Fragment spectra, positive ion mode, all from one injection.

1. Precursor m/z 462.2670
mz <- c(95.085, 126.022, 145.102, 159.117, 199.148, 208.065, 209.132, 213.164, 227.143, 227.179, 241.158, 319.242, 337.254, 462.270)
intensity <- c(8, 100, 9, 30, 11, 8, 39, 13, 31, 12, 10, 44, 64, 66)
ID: Tentative composition C26H40NO4S+. Retention time: 6.4 min.

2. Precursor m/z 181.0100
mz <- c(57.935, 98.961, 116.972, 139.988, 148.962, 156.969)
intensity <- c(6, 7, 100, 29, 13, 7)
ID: Reads as inorganic or metal-containing ion. Retention time: 11.8 min.

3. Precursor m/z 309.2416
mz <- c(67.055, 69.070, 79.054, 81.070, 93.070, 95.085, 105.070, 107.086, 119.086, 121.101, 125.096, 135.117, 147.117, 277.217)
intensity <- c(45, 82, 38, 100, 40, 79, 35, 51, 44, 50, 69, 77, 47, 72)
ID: Losses from the precursor: CH4O to 277.217. Tentatively the lipid FA 18:3;O methyl ester (C19H32O3, [M+H]+). Retention time: 5.9 min.

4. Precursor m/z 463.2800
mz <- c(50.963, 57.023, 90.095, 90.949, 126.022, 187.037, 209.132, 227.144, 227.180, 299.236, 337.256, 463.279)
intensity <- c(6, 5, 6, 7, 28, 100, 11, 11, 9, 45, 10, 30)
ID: Tentative composition C28H40NaO4+. Retention time: 7.6 min.

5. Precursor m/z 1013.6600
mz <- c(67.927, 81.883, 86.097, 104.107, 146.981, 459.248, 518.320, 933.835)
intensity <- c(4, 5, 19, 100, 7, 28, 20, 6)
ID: Fragments with one fitting formula: 104.107 C5H14NO+, 86.097 C5H12N+. Formula: undetermined. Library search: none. Retention time: 6.2 min.

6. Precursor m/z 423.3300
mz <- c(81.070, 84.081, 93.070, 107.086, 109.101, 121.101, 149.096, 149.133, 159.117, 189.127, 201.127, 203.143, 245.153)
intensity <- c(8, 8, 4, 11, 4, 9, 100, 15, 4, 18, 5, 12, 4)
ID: Fragments with one fitting formula: 149.133 C11H17+, 149.096 C10H13O+, 107.086 C8H11+. Tentative formulas, best first: C22H47O7+ (score 0.21, explains 88%). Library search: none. Retention time: 5.7 min.

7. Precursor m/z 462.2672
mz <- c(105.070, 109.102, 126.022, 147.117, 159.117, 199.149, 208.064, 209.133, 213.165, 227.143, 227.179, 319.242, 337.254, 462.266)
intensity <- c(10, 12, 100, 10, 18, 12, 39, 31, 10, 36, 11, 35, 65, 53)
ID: Tentative composition C26H40NO4S+. Retention time: 7.0 min.

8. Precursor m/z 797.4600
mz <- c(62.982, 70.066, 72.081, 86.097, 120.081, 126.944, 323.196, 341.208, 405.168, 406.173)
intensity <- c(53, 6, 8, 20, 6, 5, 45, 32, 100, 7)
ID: Fragments with one fitting formula: 86.097 C5H12N+, 72.081 C4H10N+, 70.066 C4H8N+. Formula: undetermined. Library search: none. Retention time: 5.7 min.

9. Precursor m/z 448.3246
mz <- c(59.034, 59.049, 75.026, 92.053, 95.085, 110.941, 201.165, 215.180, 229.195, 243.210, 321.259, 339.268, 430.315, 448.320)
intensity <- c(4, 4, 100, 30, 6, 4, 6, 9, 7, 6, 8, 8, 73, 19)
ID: Losses from the precursor: H2O to 430.315. Tentative composition C27H46NO2S+. Retention time: 5.8 min.
Chance of each structure for C27H47NO3S [M+H-H2O]+: CSCCNC(=O)CCC(C)C1CCC2C3C(O)CC4CC(O)CCC4(C)C3CCC12C (41%); CSCCNC(=O)CCC(C)C1CCC2C3CCC4CC(O)CCC4(C)C3CC(O)C12C (5%); not listed (54%)

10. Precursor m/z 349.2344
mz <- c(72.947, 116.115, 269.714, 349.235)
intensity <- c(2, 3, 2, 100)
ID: Composition C19H34NaO4+; not identified further. This ion alone may not settle the call. Retention time: 5.9 min.

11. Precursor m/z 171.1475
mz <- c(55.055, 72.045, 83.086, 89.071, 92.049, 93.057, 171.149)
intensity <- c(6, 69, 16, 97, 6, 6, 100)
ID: Fragments with one fitting formula: 89.071 C3H9N2O+, 83.086 C6H11+, 72.045 C3H6NO+. Formula: undetermined. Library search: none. Retention time: 8.8 min.

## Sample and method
Organism or sample type: Mus musculus
Mass spectrometer: Q Exactive
Preparation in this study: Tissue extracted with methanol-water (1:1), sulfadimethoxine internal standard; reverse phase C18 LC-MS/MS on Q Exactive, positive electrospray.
Extract: methanol-water (1:1)
Method: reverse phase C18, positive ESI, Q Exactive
Study: ABX 3D Mouse Plates 1-16
Tags: 3DMouse
